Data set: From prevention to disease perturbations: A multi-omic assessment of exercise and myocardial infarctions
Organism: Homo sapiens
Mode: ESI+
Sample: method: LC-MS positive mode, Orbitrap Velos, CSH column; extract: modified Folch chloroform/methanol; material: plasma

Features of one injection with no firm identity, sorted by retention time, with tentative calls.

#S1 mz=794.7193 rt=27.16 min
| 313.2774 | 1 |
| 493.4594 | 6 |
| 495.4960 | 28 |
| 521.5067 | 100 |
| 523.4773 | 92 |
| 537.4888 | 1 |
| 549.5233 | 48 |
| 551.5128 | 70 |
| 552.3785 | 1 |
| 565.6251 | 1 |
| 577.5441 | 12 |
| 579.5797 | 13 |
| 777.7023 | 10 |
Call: Best ion formula, uncertain: C49H96NO6+.

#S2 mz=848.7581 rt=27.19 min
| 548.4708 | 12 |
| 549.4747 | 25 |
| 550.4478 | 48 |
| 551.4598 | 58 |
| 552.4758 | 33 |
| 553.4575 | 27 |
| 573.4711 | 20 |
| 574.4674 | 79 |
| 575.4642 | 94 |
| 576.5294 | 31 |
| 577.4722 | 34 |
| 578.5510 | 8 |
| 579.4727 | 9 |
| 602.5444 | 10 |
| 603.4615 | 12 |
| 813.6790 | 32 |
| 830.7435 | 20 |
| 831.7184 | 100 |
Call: Best ion formula, uncertain: C53H100NO6+. The selected precursor is its M+2 isotope peak.

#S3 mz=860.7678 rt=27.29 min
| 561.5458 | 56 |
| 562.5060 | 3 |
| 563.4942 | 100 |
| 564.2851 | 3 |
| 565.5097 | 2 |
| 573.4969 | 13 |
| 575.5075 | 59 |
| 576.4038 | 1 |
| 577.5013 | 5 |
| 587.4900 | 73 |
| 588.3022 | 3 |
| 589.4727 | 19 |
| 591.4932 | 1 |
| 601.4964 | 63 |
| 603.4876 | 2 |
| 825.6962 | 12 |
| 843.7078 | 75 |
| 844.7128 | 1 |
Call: The ion is C54H102NO6+.

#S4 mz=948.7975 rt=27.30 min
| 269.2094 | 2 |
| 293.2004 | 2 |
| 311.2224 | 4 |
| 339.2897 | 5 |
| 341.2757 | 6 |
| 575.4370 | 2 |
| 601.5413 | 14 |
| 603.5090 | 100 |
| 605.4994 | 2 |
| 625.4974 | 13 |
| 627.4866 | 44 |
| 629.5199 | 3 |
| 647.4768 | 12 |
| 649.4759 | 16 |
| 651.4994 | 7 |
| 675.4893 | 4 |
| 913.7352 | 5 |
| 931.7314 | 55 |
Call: The ion is C61H106NO6+. A better scan would help confirm this.

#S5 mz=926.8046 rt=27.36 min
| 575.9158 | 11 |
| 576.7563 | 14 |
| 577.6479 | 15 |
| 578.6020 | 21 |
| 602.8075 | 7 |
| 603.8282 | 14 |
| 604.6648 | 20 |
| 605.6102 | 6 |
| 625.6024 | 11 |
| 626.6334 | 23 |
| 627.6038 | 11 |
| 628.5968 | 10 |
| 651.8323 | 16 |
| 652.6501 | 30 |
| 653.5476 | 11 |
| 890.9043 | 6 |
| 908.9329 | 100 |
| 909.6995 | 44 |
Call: Best ion formula, uncertain: C59H106NO6+. The selected precursor is its M+2 isotope peak.

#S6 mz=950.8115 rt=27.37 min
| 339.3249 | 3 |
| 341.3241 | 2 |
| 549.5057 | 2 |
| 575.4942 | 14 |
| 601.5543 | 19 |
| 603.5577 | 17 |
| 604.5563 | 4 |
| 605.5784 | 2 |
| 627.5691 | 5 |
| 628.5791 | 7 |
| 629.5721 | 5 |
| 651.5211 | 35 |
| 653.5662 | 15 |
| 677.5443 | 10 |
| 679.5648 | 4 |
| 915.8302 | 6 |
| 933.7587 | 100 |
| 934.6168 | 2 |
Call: Best ion formula, uncertain: C61H108NO6+.

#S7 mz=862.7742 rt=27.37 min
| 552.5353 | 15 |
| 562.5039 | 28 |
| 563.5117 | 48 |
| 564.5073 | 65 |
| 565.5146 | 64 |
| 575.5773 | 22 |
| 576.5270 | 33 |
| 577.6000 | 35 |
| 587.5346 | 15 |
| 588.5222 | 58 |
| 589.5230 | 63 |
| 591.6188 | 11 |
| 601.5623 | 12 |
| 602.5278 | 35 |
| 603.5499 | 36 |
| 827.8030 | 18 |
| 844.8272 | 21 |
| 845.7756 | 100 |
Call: Best ion formula, uncertain: C54H102NO6+. The selected precursor is its M+2 isotope peak.

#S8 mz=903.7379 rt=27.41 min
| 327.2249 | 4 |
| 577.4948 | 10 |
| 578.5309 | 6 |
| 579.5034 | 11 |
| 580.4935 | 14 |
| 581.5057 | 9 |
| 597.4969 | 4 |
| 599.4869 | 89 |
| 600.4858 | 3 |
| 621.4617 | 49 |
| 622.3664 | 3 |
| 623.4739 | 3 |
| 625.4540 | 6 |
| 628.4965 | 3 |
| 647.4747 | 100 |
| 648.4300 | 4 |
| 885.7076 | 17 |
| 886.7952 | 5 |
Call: The ion is C57H100NaO6+. A better scan would help confirm this.

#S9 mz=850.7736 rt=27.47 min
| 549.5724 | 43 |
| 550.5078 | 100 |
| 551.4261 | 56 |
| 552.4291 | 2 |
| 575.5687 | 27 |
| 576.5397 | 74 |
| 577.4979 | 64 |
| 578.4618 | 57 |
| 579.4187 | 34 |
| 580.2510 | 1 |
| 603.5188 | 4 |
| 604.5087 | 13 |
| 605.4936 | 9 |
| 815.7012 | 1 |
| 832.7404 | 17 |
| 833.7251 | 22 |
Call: Best ion formula, uncertain: C53H102NO6+. The selected precursor is its M+2 isotope peak.

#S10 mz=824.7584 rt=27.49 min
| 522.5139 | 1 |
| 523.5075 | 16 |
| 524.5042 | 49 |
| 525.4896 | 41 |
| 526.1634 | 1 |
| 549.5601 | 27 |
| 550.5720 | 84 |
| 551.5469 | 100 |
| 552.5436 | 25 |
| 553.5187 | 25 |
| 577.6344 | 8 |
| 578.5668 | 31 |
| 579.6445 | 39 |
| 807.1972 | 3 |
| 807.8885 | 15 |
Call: Best ion formula, uncertain: C51H100NO6+. The selected precursor is its M+2 isotope peak.

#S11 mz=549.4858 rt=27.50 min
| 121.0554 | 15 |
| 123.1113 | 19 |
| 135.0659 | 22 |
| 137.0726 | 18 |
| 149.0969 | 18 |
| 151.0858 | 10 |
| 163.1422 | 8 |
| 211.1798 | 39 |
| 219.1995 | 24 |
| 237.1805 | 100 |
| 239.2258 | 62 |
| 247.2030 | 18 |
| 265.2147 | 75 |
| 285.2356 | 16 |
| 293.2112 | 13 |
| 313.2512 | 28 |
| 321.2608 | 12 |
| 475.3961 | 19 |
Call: The ion is C35H65O4+. A better scan would help confirm this.

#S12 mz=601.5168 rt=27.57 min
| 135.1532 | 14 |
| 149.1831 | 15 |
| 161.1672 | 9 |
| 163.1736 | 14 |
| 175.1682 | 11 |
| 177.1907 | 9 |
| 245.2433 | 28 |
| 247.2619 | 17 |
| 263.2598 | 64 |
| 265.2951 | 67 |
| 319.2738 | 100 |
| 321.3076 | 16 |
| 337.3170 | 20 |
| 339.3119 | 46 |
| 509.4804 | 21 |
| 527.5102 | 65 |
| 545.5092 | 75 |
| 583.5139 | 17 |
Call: Best ion formula, uncertain: C39H69O4+. A better scan would help confirm this. Much of the strong signal is not assigned to this ion.

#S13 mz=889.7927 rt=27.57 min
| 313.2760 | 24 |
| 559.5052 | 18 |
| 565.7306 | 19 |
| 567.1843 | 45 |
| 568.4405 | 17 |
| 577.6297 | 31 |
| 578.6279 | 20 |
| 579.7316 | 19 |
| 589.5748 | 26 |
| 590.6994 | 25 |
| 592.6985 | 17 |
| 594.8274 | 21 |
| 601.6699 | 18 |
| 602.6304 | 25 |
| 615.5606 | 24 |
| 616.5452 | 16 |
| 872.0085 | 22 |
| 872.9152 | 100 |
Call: Best ion formula, uncertain: C55H105N2O6+. Another ion of the same compound would help confirm this.

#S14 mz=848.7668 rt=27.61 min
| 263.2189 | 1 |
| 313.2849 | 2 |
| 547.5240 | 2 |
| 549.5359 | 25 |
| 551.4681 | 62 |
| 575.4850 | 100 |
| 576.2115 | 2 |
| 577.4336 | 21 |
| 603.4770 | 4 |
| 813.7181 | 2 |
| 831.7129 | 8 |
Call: Best ion formula, uncertain: C53H102NO6+.

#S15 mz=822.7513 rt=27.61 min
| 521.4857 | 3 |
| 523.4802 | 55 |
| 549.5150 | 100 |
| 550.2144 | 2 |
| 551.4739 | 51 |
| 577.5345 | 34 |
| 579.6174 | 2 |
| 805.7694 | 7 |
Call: Best ion formula, uncertain: C51H100NO6+. A better scan would help confirm this.

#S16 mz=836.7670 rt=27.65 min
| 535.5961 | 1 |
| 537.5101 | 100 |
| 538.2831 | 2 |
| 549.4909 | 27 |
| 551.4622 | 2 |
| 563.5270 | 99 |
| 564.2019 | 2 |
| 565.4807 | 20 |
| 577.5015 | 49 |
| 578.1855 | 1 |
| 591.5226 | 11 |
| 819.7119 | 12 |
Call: Best ion formula, uncertain: C52H102NO6+.
Peak formulas, by exact mass: 591.5226: C37H69NO4+•; 565.4807: C35H65O5+

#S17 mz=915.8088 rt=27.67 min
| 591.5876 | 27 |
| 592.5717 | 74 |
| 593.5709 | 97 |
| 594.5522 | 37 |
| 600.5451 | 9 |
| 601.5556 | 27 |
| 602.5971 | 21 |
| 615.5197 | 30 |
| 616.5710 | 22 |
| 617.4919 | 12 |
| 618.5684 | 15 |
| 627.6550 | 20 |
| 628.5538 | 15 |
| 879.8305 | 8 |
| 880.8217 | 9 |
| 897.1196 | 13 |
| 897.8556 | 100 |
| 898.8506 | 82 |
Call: Best ion formula, uncertain: C57H107N2O6+. Another ion of the same compound would help confirm this.

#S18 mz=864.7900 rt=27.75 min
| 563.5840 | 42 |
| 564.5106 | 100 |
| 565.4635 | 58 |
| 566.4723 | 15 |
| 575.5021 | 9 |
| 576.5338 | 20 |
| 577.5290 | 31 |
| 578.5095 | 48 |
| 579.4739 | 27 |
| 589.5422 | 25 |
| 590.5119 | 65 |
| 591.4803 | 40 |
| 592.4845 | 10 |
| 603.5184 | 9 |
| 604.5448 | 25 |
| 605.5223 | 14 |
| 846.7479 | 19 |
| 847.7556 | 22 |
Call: Best ion formula, uncertain: C54H104NO6+. The selected precursor is its M+2 isotope peak.

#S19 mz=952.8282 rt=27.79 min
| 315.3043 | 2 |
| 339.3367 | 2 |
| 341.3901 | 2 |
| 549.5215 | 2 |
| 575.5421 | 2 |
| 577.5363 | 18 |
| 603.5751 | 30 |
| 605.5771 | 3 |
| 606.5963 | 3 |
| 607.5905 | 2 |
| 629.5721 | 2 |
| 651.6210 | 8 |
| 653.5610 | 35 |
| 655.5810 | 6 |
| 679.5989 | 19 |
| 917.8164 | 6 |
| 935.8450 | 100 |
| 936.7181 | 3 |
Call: Best ion formula, uncertain: C61H110NO6+.
Peak formulas, by exact mass: 679.5989: C46H79O3+; 603.5751: C43H73N+•; 577.5363: C41H69O+

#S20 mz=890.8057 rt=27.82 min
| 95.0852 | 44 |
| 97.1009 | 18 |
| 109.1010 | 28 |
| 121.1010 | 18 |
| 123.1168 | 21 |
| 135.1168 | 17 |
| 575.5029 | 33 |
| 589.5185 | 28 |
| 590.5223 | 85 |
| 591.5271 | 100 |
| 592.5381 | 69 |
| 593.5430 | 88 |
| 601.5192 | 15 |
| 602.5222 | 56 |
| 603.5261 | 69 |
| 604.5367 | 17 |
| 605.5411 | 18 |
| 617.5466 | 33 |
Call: Best ion formula, uncertain: C56H106NO6+. The selected precursor is its M+2 isotope peak.

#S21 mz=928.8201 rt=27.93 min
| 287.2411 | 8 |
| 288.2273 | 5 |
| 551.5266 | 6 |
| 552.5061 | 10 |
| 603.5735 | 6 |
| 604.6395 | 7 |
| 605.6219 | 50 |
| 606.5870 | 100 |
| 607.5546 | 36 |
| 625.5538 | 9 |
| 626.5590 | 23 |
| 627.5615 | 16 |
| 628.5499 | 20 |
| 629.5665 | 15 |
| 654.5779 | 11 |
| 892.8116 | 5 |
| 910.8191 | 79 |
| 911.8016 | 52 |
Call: Best ion formula, uncertain: C59H108NO6+. The selected precursor is its M+2 isotope peak.

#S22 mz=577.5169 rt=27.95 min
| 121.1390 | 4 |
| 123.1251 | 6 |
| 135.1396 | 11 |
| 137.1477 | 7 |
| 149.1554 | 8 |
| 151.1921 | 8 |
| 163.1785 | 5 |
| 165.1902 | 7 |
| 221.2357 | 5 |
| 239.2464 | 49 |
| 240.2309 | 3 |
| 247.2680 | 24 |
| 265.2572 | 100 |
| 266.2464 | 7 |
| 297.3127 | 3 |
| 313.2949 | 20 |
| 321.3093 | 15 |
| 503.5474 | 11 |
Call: Best ion formula, uncertain: C37H69O4+. A better scan would help confirm this. Much of the strong signal is not assigned to this ion.

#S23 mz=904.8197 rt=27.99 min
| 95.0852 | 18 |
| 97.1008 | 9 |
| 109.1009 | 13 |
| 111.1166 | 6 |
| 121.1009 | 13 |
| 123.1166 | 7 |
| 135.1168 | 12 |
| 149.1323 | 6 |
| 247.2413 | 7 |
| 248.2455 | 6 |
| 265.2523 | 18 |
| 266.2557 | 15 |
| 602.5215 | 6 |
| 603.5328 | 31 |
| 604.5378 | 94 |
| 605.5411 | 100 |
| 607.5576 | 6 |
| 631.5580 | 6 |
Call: Best ion formula, uncertain: C57H108NO6+. The selected precursor is its M+2 isotope peak.

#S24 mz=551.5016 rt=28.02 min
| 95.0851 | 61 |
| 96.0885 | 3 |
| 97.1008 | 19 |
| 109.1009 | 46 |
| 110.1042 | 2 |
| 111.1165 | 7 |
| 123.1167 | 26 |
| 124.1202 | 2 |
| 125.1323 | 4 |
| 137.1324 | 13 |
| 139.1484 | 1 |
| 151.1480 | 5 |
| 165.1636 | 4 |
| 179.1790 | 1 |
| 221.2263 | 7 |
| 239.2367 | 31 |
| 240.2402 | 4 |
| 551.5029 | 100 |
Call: The ion is C35H67O4+. Class: Glycerolipids.
Peak formulas, by exact mass: 551.5029: C35H67O4+ (precursor); 239.2367: C16H31O+; 221.2263: C16H29+; 165.1636: C12H21+; 151.1480: C11H19+; 137.1324: C10H17+; 125.1323: C9H17+; 123.1167: C9H15+; 111.1165: C8H15+; 109.1009: C8H13+; 97.1008: C7H13+; 95.0851: C7H11+

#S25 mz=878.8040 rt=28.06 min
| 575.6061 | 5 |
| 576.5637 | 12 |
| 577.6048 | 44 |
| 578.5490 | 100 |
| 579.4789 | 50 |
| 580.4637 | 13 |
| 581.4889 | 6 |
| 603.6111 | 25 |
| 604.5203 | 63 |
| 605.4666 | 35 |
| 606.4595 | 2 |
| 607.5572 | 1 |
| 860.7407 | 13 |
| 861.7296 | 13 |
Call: Best ion formula, uncertain: C55H106NO6+. The selected precursor is its M+2 isotope peak.
